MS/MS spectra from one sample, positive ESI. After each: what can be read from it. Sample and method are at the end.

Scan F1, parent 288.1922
strong (>30%): 86.0962 [C5H12N+]
medium (5-30%): 288.1929 [C13H26N3O4+ (precursor)] 175.1079 [C7H15N2O3+] 171.1133 [C8H15N2O2+] 143.1172 [C7H15N2O+] 129.1021 [C6H13N2O+] 118.0862 [C5H12NO2+]
Interpretation: [M+H]+ of C13H25N3O4; a weak lead is Ile-Gly-Val, CCC(C)C(N)C(=O)NCC(=O)NC(C(=O)O)C(C)C or something close to it. Retention 2.1 min.
Chance of each structure for C13H25N3O4 [M+H]+: Ile-Gly-Val, CCC(C)C(N)C(=O)NCC(=O)NC(C(=O)O)C(C)C, p=0.56 | Leu-Gly-Val, CC(C)CC(N)C(=O)NCC(=O)NC(C(=O)O)C(C)C, p=0.06 | not listed, p=0.38

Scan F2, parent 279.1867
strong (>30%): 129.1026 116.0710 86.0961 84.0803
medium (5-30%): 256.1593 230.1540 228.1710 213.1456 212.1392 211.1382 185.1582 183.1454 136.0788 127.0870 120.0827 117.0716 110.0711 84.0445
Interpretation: Small ions: 116.0710 C5H10NO2+, 86.0961 C5H12N+, 84.0803 C5H10N+. No confident formula. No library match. Retention 2.0 min.

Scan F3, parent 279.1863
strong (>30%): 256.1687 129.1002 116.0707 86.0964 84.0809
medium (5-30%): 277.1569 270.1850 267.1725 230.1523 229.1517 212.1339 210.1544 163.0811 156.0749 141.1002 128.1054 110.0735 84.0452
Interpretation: Small ions: 116.0707 C5H10NO2+, 86.0964 C5H12N+, 84.0809 C5H10N+. No confident formula. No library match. Retention 2.0 min.

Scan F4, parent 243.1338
strong (>30%): 225.1228 [C11H17N2O3+ (loss of H2O)] 197.1265 [C10H17N2O2+ (loss of CH2O2)] 86.0956 [C5H12N+] 84.0447 [C4H6NO+]
medium (5-30%): 226.1271 217.1072 198.1249 175.1167 169.1289 156.0774 139.1228 [C8H15N2+] 129.1028 [C6H13N2O+] 129.0674 120.0805 [C8H10N+] 110.0781 84.0249 75.0143
weak (<5%): 130.0503 [C5H8NO3+]
Interpretation: Ion C11H19N2O4+, likely [M+H]+ of C11H18N2O4; structure open. Class: Carboxylic acids and derivatives. Retention 2.0 min.
Chance of each structure for C11H18N2O4 [M+H]+: 3-(5-butan-2-yl-3,6-dioxopiperazin-2-yl)propanoic acid, CCC(C)C1NC(=O)C(CCC(=O)O)NC1=O, p=0.07 | PyroglutamylIsoleucine, CCC(C)C(NC(=O)C1CCC(=O)N1)C(=O)O, p=0.06 | Pyroglutamylleucine, CC(C)CC(NC(=O)C1CCC(=O)N1)C(=O)O, p=0.05 | not listed, p=0.82

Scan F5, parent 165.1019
strong (>30%): 165.1019 [C9H13N2O+ (precursor)]
medium (5-30%): 123.0899 [C7H11N2+ (loss of C2H2O)] 122.0821
weak (<5%): 152.0396 147.0949 121.0738 120.0701 115.9682 108.0701 104.0502 [C7H6N+ (loss of C2H7NO)] 104.0127 81.0541
Interpretation: Ion C9H13N2O+, likely [M+H]+ of C9H12N2O; structure open. Class: Diazines. This scan alone may not settle the call. Retention 2.0 min.

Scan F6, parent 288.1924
strong (>30%): 86.0961 [C5H12N+]
medium (5-30%): 288.1922 [C13H26N3O4+ (precursor)] 175.1081 [C7H15N2O3+] 171.1126 [C8H15N2O2+] 143.1176 [C7H15N2O+] 129.1025 [C6H13N2O+] 118.0860 [C5H12NO2+]
weak (<5%): 87.0993
Interpretation: [M+H]+ of C13H25N3O4; a weak lead is Ile-Gly-Val, CCC(C)C(N)C(=O)NCC(=O)NC(C(=O)O)C(C)C or something close to it. Class: Polypeptides. Retention 2.1 min.
Chance of each structure for C13H25N3O4 [M+H]+: Ile-Gly-Val, CCC(C)C(N)C(=O)NCC(=O)NC(C(=O)O)C(C)C, p=0.56 | Leu-Gly-Val, CC(C)CC(N)C(=O)NCC(=O)NC(C(=O)O)C(C)C, p=0.06 | not listed, p=0.38

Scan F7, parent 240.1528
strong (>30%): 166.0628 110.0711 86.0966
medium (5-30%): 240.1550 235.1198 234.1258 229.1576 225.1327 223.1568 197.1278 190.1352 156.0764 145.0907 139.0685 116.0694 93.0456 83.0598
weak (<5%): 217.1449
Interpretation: Small ions: 86.0966 C5H12N+. No confident formula. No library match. Retention 2.1 min.

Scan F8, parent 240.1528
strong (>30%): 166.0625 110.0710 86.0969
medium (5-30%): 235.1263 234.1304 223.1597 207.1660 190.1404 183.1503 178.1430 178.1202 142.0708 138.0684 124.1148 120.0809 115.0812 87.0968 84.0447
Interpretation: Small ions: 120.0809 C8H10N+, 86.0969 C5H12N+. No confident formula. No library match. Retention 2.1 min.

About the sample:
Organism listed for the study: Escherichia coli
Acquired on: maXis 4G
Material: culture supernatant
Extract: solid-phase extraction, methanol eluate
Medium: tryptic soy broth
Dataset: AMG Bloom Attack
Tags: bacteria, cultures, bloom
MassIVE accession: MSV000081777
